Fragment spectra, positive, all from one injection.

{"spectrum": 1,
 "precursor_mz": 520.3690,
 "msms": [[134.095, 6, "C9H12N+"], [174.127, 100, "C12H16N+"], [347.249, 15, "C24H31N2+"], [387.280, 10, "C27H35N2+"], [505.341, 12, "C35H43N3+•"], [520.366, 36, "precursor"]]}
ID: Ion formula probably C36H46N3+. Retention time: 3.9 min.

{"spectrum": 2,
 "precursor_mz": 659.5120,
 "msms": [[234.220, 4, "C16H28N+"], [500.482, 31, "C34H62NO+"], [518.494, 100, "C34H64NO2+"], [641.500, 14, "C36H70N2O5P+"], [641.535, 5], [659.513, 78, "precursor"]]}
ID: Tentatively the lipid PE-Cer 34:2;O2 (C36H71N2O6P, [M+H]+). Retention time: 5.6 min.

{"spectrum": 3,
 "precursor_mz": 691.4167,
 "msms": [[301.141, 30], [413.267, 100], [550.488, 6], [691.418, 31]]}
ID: Ion formula probably C40H60NaO8+. A better scan would help confirm this. Retention time: 11.6 min.

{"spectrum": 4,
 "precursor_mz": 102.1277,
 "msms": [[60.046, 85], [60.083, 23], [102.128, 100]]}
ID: Ion formula probably C6H16N+. Retention time: 8.5 min.

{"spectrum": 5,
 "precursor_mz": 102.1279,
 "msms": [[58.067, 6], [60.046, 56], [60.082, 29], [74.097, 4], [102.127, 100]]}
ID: Ion formula probably C6H16N+. May be an in-source fragment. Retention time: 11.4 min.

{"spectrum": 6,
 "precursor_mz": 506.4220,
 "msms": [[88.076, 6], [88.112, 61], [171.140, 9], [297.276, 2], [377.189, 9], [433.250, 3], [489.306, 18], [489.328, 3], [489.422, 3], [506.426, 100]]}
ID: Small ions: 88.112 C5H14N+, 88.076 C4H10NO+. Ranked ion formulas (unconfirmed): C31H56NO4+ (35% of fragment height). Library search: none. Retention time: 4.6 min.

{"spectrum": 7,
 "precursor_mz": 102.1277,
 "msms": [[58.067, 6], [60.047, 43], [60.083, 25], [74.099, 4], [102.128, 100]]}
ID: Ion formula probably C6H16N+. Retention time: 11.2 min.

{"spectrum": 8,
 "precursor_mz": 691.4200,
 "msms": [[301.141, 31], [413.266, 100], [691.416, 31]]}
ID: Ion formula probably C40H60NaO8+. A better scan would help confirm this. Retention time: 12.0 min.

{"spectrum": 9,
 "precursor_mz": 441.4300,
 "msms": [[95.084, 6], [97.103, 5], [387.395, 27], [387.424, 7], [405.404, 23], [423.377, 6], [423.420, 100, "C28H55O2+"], [424.407, 8], [441.431, 58, "precursor"]]}
ID: Ion formula probably C28H57O3+. A better scan would help confirm this. Retention time: 5.2 min.

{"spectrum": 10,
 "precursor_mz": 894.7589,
 "msms": [[572.476, 3, "C37H64O4+•"], [573.484, 7, "C37H65O4+"], [574.491, 14, "C37H66O4+•"], [575.495, 14], [577.514, 5, "C37H69O4+"], [596.476, 3, "C39H64O4+•"], [597.477, 4, "C38H63NO4+•"], [603.536, 2], [621.510, 2, "C38H69O6+"], [622.487, 5], [623.495, 6], [859.738, 2, "C57H97NO4+•"], [877.722, 11, "C57H97O6+"], [894.748, 100, "precursor"]]}
ID: Ion formula probably C57H100NO6+. Class: Glycerolipids. Retention time: 9.7 min.

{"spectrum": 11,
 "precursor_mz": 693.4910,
 "msms": [[174.127, 53, "C12H16N+"], [347.248, 100, "C24H31N2+"], [387.279, 7, "C27H35N2+"], [520.369, 16, "C36H46N3+"], [693.489, 52, "precursor"]]}
ID: Ion formula probably C48H61N4+. Retention time: 3.8 min.

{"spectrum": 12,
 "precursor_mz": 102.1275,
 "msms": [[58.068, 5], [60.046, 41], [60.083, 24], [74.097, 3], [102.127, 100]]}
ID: Ion formula probably C6H16N+. May be an in-source fragment. Retention time: 10.8 min.

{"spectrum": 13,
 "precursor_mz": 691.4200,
 "msms": [[301.140, 31, "C16H22NaO4+"], [413.266, 100], [550.488, 8], [691.419, 29, "precursor"]]}
ID: Ion C40H60NaO8+, likely [M+Na]+ of C40H60O8; structure open. Retention time: 8.6 min.

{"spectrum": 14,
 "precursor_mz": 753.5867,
 "msms": [[570.525, 12], [612.557, 12], [694.516, 22, "C38H74NNaO6P+"], [753.591, 100, "precursor"]]}
ID: Probably SM 36:1;O2, C41H83N2O6P, as [M+Na]+. Retention time: 6.8 min.

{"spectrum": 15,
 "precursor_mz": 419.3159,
 "msms": [[57.072, 3], [71.086, 11, "C5H11+"], [85.103, 7], [127.146, 9], [149.022, 43, "C8H5O3+"], [167.034, 4, "C8H7O4+"], [275.164, 17, "C17H23O3+"], [293.177, 10], [419.314, 100, "precursor"]]}
ID: [M+H]+ of C26H42O4; probably Diisononyl phthalate, CC(C)CCCCCCOC(=O)c1ccccc1C(=O)OCCCCCCC(C)C or a near isomer. Class: Benzene and substituted derivatives. Retention time: 4.7 min.
Structure candidates for C26H42O4 [M+H]+, most likely first: 0.76 Diisononyl phthalate, CC(C)CCCCCCOC(=O)c1ccccc1C(=O)OCCCCCCC(C)C | 0.08 Bis(3,5,5-trimethylhexyl) phthalate, CC(CCOC(=O)c1ccccc1C(=O)OCCC(C)CC(C)(C)C)CC(C)(C)C | 0.16 not listed

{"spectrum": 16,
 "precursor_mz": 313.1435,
 "msms": [[91.055, 80, "C7H7+"], [149.023, 100, "C8H5O3+"], [205.085, 37, "C12H13O3+"], [210.937, 8]]}
ID: [M+H]+ of C19H20O4; probably Benzyl butyl phthalate, CCCCOC(=O)c1ccccc1C(=O)OCc1ccccc1 or a near isomer. Class: Benzene and substituted derivatives. Retention time: 11.4 min.
Structure candidates for C19H20O4 [M+H]+, most likely first: 0.45 Benzyl butyl phthalate, CCCCOC(=O)c1ccccc1C(=O)OCc1ccccc1 | 0.55 not listed

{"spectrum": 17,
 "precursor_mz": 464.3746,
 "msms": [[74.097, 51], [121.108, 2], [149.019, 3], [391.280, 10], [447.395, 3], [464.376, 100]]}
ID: The ion is C28H50NO4+. A better scan would help confirm this. Retention time: 4.2 min.

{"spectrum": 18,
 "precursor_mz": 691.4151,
 "msms": [[301.140, 32, "C16H22NaO4+"], [413.268, 100], [550.495, 6], [691.421, 26, "precursor"]]}
ID: Ion formula probably C40H60NaO8+. A better scan would help confirm this. Retention time: 11.5 min.

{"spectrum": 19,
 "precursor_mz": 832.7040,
 "msms": [[519.440, 7, "C33H59O4+"], [533.420, 7, "C33H57O5+"], [547.471, 32, "C35H63O4+"], [561.451, 100, "C35H61O5+"], [575.503, 4, "C37H67O4+"], [589.482, 20, "C37H65O5+"], [815.678, 59, "C51H91O7+"], [832.705, 94, "precursor"]]}
ID: Ion formula probably C51H94NO7+. Retention time: 8.7 min.

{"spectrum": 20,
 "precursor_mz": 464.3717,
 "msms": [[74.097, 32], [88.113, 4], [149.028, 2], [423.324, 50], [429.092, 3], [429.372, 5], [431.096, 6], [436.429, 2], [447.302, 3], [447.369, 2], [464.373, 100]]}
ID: Ion formula probably C28H50NO4+. A better scan would help confirm this. Retention time: 3.7 min.

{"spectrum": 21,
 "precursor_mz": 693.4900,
 "msms": [[174.127, 43, "C12H16N+"], [184.072, 5], [214.158, 3, "C15H20N+"], [307.217, 3, "C21H27N2+"], [347.248, 29, "C24H31N2+"], [387.280, 14, "C27H35N2+"], [520.368, 12, "C36H46N3+"], [693.489, 100, "precursor"]]}
ID: Ion formula probably C48H61N4+. Retention time: 4.9 min.

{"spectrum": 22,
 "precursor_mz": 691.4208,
 "msms": [[301.139, 28, "C16H22NaO4+"], [413.266, 100], [550.491, 11], [576.503, 5], [691.418, 34, "precursor"]]}
ID: Ion formula probably C40H60NaO8+. A better scan would help confirm this. Retention time: 8.8 min.

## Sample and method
Sample origin: Aedes albopictus
Method: QTOF positive mode
Time: 11 days post-oviposition
Treatment: long day photoperiod (16h light:8h dark), non-diapause
Material: eggs
Title: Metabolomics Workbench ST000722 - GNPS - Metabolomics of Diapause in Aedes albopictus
Keywords: Metabolomics Workbench, ST000722, MS analysis
